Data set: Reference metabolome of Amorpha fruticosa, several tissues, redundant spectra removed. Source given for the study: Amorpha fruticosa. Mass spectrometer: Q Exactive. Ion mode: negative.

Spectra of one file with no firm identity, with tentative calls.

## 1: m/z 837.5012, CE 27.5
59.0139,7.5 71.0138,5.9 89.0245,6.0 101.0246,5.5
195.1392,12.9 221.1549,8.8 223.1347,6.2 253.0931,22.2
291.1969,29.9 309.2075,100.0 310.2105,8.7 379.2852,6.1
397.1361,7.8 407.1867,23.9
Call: Small ions: 101.0246 C4H5O3-, 89.0245 C3H5O3-, 71.0138 C3H3O2-, 59.0139 C2H3O2-. No confident formula. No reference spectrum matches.

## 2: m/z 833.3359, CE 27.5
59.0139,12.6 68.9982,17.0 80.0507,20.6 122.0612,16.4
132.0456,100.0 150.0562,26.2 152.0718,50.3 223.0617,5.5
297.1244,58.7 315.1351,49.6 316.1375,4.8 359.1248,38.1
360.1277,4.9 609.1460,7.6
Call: Small ions: 152.0718 C8H10NO2-, 122.0612 C7H8NO-, 80.0507 C5H6N-, 59.0139 C2H3O2-. No confident formula. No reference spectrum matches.

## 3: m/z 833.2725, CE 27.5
59.0138,31.8[C2H3O2-] 71.0138,14.5[C3H3O2-] 85.0296,7.1[C4H5O2-] 101.0247,6.8[C4H5O3-]
108.0219,55.5[C6H4O2-•] 109.0300,12.8[C6H5O2-] 113.0245,6.2[C5H5O3-] 152.0117,100.0[C7H4O4-•]
311.0557,9.3[C17H11O6-] 429.1033,10.0[C18H21O12-] 431.1003,13.0 447.1144,6.9[C18H23O13-]
653.2101,6.3[C30H37O16-] 833.2722,72.0[C36H49O22- (precursor)]
Call: Best ion formula, uncertain: C36H49O22-. Estimated probability 0.59.

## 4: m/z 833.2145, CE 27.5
59.0138,4.6[C2H3O2-] 121.0297,4.3[C7H5O2-] 133.0296,12.7[C8H5O2-] 284.0330,9.5
285.0407,7.5[C15H9O6-] 297.0405,14.7[C16H9O6-] 298.0480,10.1[C16H10O6-•] 299.0561,17.4[C16H11O6-]
327.0511,100.0[C17H11O7-] 328.0549,7.6 357.0621,25.6[C18H13O8-] 385.1120,12.4
447.0934,97.4[C21H19O11-] 448.0971,11.8
Call: Best ion formula, uncertain: C38H41O21-. Estimated probability 0.70.

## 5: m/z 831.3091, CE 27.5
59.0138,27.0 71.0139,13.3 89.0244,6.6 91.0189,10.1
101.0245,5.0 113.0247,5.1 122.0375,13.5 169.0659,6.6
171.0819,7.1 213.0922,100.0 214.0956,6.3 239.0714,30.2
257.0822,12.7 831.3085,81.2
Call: Small ions: 113.0247 C5H5O3-, 89.0244 C3H5O3-, 71.0139 C3H3O2-, 59.0138 C2H3O2-. No confident formula. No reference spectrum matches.

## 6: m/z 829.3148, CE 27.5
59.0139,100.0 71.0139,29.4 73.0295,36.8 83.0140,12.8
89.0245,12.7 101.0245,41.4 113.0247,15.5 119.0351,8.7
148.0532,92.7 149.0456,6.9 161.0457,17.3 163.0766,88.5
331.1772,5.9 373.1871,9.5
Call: Small ions: 161.0457 C6H9O5-, 149.0456 C5H9O5-, 119.0351 C4H7O4-, 113.0247 C5H5O3-, 101.0245 C4H5O3-, 89.0245 C3H5O3-, 83.0140 C4H3O2-, 73.0295 C3H5O2-, 71.0139 C3H3O2-, 59.0139 C2H3O2-. No confident formula. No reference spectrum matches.

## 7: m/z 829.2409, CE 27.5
59.0139,7.9[C2H3O2-] 109.0298,4.4[C6H5O2-] 137.0247,10.6[C7H5O3-] 151.0038,7.2
178.9983,4.1 179.0351,14.2[C9H7O4-] 243.0291,5.7 255.0303,14.6
271.0252,33.9 300.0280,66.7[C15H8O7-•] 301.0349,32.4[C15H9O7-] 365.0881,17.9[C17H17O9-]
463.0885,100.0[C21H19O12-] 464.0913,14.0
Call: Ion C36H45O22-, likely [M+CH3COO]- of C34H42O20; structure open. Estimated probability 0.79.

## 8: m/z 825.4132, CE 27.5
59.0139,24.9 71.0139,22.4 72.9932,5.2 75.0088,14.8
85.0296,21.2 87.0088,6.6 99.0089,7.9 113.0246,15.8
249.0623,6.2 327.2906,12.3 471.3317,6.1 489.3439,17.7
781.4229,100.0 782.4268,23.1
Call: Neutral losses: CO2 to 781.4229. Small ions: 113.0246 C5H5O3-, 99.0089 C4H3O3-, 87.0088 C3H3O3-, 85.0296 C4H5O2-, 75.0088 C2H3O3-, 72.9932 C2HO3-, 71.0139 C3H3O2-, 59.0139 C2H3O2-. No confident formula. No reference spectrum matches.

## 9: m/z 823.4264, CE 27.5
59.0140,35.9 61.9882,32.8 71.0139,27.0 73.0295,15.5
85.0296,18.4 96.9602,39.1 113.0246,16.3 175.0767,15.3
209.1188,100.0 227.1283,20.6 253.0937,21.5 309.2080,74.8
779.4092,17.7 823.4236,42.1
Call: Small ions: 113.0246 C5H5O3-, 85.0296 C4H5O2-, 73.0295 C3H5O2-, 71.0139 C3H3O2-, 59.0140 C2H3O2-. No confident formula. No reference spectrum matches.

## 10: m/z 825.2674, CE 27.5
59.0139,31.4[C2H3O2-] 71.0139,20.0[C3H3O2-] 85.0297,3.5 89.0245,25.4[C3H5O3-]
96.9602,19.9 101.0245,14.3[C4H5O3-] 113.0246,9.1[C5H5O3-] 119.0351,10.1[C4H7O4-]
149.0607,3.3 217.0509,3.7 323.1348,100.0[C13H23O9-] 324.1385,7.6
339.0720,19.0[C15H15O9-] 501.1246,9.0[C21H25O14-]
Call: Best ion formula, uncertain: C34H49O23-. Estimated probability 0.63.

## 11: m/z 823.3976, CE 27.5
59.0139,100.0[C2H3O2-] 71.0139,40.5[C3H3O2-] 73.0295,12.0[C3H5O2-] 83.0141,9.6[C4H3O2-]
85.0296,26.9[C4H5O2-] 101.0246,22.1[C4H5O3-] 113.0246,22.6[C5H5O3-] 471.3331,14.6[C26H47O7-]
615.3762,27.1[C32H55O11-] 633.3860,65.3[C32H57O12-] 634.3882,9.8 651.3960,16.4[C32H59O13-]
675.3978,13.8[C34H59O13-] 693.4071,23.3[C34H61O14-]
Call: Best ion formula, uncertain: C38H63O19-. Estimated probability 0.56.

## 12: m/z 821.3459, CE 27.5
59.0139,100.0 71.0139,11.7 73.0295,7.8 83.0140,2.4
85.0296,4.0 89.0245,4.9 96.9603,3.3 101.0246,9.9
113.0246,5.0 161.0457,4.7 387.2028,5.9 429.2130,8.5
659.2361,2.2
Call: Small ions: 101.0246 C4H5O3-, 73.0295 C3H5O2-, 71.0139 C3H3O2-, 59.0139 C2H3O2-. No confident formula. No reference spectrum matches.

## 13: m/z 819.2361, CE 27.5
59.0138,6.3[C2H3O2-] 108.0218,63.3[C6H4O2-•] 109.0300,12.7[C6H5O2-] 134.0377,13.2[C8H6O2-•]
135.0457,5.6[C8H7O2-] 149.0247,5.2[C8H5O3-] 150.0324,10.9[C8H6O3-•] 152.0116,100.0[C7H4O4-•]
153.0191,6.2[C7H5O4-] 165.0556,8.8[C9H9O3-] 179.0352,4.5[C9H7O4-] 193.0512,7.6[C10H9O4-]
429.1041,8.6[C18H21O12-] 819.2355,54.1[C38H43O20- (precursor)]
Call: Ion C38H43O20-, likely [M-H]- of C38H44O20; structure open. Estimated probability 0.85.
Possible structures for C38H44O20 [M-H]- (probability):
- COc1cc(C(O)C(CO)Oc2ccc(C=CC(=O)OCC3(O)COC(OC4C(Oc5ccc(O)c(C(=O)O)c5)OC(CO)C(O)C4O)C3O)cc2OC)ccc1O (in silico): 19%
- something else: 81%

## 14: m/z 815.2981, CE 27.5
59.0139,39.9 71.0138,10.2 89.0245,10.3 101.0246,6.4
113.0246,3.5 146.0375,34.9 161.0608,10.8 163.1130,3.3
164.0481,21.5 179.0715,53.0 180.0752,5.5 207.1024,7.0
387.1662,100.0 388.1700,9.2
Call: Small ions: 101.0246 C4H5O3-, 89.0245 C3H5O3-, 71.0138 C3H3O2-, 59.0139 C2H3O2-. No confident formula. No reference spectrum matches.

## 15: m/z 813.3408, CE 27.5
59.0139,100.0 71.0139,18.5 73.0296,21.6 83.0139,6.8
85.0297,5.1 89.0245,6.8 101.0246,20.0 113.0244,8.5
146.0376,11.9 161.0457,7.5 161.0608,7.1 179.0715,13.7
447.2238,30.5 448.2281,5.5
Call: Small ions: 161.0457 C6H9O5-, 113.0244 C5H5O3-, 101.0246 C4H5O3-, 89.0245 C3H5O3-, 85.0297 C4H5O2-, 83.0139 C4H3O2-, 73.0296 C3H5O2-, 71.0139 C3H3O2-, 59.0139 C2H3O2-. No confident formula. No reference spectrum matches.

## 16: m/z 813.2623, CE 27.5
91.0190,22.3 122.0375,10.6[C7H6O2-•] 148.0532,5.8 169.0660,12.6[C12H9O-]
171.0817,5.4[C12H11O-] 213.0922,67.2[C14H13O2-] 214.0955,5.8 239.0714,100.0[C15H11O3-]
240.0748,7.4 257.0821,20.6[C15H13O4-] 299.0918,4.2 419.1349,34.7[C21H23O9-]
420.1378,4.0 487.1250,16.9[C24H23O11-]
Call: Best ion formula, uncertain: C40H45O18-. Estimated probability 0.59.

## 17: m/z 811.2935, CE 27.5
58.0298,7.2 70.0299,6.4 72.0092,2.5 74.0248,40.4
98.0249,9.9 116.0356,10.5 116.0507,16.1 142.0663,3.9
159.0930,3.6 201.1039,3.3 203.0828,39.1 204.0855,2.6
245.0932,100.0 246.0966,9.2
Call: Small ions: 116.0507 C8H6N-, 116.0356 C4H6NO3-, 98.0249 C4H4NO2-, 74.0248 C2H4NO2-, 70.0299 C3H4NO-, 58.0298 C2H4NO-. No confident formula. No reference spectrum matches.

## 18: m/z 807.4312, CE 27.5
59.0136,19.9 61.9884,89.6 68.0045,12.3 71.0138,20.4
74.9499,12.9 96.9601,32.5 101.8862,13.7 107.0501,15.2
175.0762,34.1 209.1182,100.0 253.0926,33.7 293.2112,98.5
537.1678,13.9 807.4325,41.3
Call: Small ions: 107.0501 C7H7O-, 71.0138 C3H3O2-, 59.0136 C2H3O2-. No confident formula. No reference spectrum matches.

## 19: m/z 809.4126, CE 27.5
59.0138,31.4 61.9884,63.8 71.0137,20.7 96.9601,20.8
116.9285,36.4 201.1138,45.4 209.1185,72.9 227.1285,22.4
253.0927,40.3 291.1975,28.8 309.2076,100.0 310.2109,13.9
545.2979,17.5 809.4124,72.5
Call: Small ions: 71.0137 C3H3O2-, 59.0138 C2H3O2-. No confident formula. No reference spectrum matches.

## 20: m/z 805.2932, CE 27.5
79.9575,4.6 96.9602,100.0 137.0246,8.7[C7H5O3-] 165.0194,33.1[C8H5O4-]
166.0272,11.1[C8H6O4-•] 179.0350,7.3[C9H7O4-] 180.0428,18.4[C9H8O4-•] 181.0507,12.7[C9H9O4-]
195.0663,25.1[C10H11O4-] 225.0770,22.0[C11H13O5-] 417.1555,18.8[C22H25O8-] 595.2184,18.1[C32H35O11-]
596.2224,4.2 643.2402,9.4[C33H39O13-]
Call: The ion is C39H49O18-. Likely class: Lignan glycosides. Estimated probability 0.99.

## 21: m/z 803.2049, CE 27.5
59.0139,9.5[C2H3O2-] 133.0298,8.7[C8H5O2-] 285.0407,10.8[C15H9O6-] 297.0406,13.6[C16H9O6-]
298.0472,9.2 299.0563,7.4[C16H11O6-] 311.0557,5.6[C17H11O6-] 327.0511,45.5[C17H11O7-]
328.0543,5.1 339.0511,6.0[C18H11O7-] 357.0618,38.0[C18H13O8-] 429.0818,5.1
447.0934,100.0[C21H19O11-] 448.0963,13.1
Call: Best ion formula, uncertain: C37H39O20-. Estimated probability 0.77.

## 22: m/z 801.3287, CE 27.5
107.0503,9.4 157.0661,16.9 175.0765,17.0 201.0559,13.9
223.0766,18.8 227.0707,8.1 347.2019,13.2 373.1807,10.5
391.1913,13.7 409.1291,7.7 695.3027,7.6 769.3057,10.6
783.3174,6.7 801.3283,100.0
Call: Neutral losses: H2O to 783.3174. Small ions: 107.0503 C7H7O-. No confident formula. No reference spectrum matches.

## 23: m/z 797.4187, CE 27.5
59.0139,100.0[C2H3O2-] 71.0138,34.8[C3H3O2-] 73.0295,9.9[C3H5O2-] 85.0296,23.5[C4H5O2-]
101.0246,21.6[C4H5O3-] 113.0246,19.7[C5H5O3-] 125.0246,15.7[C6H5O3-] 489.3445,11.6[C26H49O8-]
633.3859,38.4[C32H57O12-] 651.3964,63.9[C32H59O13-] 652.3989,12.4 669.4072,13.3[C32H61O14-]
693.4070,25.5[C34H61O14-] 711.4169,30.7[C34H63O15- (C3H2O3 lost)]
Call: Ion C37H65O18-, likely [M-H]- of C37H66O18; structure open. Estimated probability 0.81.

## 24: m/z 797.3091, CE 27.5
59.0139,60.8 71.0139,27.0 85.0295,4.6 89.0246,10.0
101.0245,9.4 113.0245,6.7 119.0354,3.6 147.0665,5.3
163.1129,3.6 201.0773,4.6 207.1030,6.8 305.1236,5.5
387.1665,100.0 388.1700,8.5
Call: Small ions: 147.0665 C6H11O4-, 113.0245 C5H5O3-, 101.0245 C4H5O3-, 89.0246 C3H5O3-, 71.0139 C3H3O2-, 59.0139 C2H3O2-. No confident formula. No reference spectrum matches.

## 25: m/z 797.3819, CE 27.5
59.0139,100.0[C2H3O2-] 71.0139,35.8[C3H3O2-] 85.0295,20.9[C4H5O2-] 87.0088,10.6[C3H3O3-]
96.9602,16.5 101.0246,19.9[C4H5O3-] 113.0247,19.2[C5H5O3-] 125.0246,13.3[C6H5O3-]
589.3597,24.0[C30H53O11-] 607.3707,51.9[C30H55O12-] 608.3711,10.6 625.3801,20.0[C30H57O13-]
649.3790,11.9 667.3937,21.0[C32H59O14-]
Call: Ion C36H61O19-, likely [M-H]- of C36H62O19; structure open. Estimated probability 0.78.

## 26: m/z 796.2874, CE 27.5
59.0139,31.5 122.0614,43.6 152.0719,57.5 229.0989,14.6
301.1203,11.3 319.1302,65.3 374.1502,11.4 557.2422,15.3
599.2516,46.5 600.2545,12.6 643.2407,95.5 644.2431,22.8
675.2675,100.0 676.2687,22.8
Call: Small ions: 152.0719 C8H10NO2-, 122.0614 C7H8NO-, 59.0139 C2H3O2-. No confident formula. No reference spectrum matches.

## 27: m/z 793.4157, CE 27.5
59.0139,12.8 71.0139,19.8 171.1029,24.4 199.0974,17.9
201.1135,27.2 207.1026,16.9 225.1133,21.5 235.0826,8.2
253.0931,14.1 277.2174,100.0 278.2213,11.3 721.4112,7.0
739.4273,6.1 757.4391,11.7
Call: Neutral losses: HCl to 757.4391. Small ions: 171.1029 C9H15O3-, 71.0139 C3H3O2-, 59.0139 C2H3O2-. No confident formula. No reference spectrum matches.

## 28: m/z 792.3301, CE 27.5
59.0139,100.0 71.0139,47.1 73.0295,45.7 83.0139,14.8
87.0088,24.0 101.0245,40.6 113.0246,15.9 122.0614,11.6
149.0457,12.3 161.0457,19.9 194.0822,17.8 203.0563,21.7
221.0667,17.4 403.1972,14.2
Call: Small ions: 161.0457 C6H9O5-, 149.0457 C5H9O5-, 122.0614 C7H8NO-, 113.0246 C5H5O3-, 101.0245 C4H5O3-, 87.0088 C3H3O3-, 83.0139 C4H3O2-, 73.0295 C3H5O2-, 71.0139 C3H3O2-, 59.0139 C2H3O2-. No confident formula. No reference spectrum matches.

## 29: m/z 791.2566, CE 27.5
91.0190,12.1 122.0374,23.0[C7H6O2-•] 134.0377,19.2[C8H6O2-•] 149.0247,12.9[C8H5O3-]
150.0324,39.8[C8H6O3-•] 151.0405,8.8[C8H7O3-] 160.0167,42.7 165.0559,28.4[C9H9O3-]
175.0402,48.1[C10H7O3-] 193.0505,13.4[C10H9O4-] 211.0765,9.0[C14H11O2-] 213.0922,60.8[C14H13O2-]
239.0714,31.1[C15H11O3-] 791.2561,100.0[C41H43O16- (precursor)]
Call: Best ion formula, uncertain: C41H43O16-. Estimated probability 0.76.
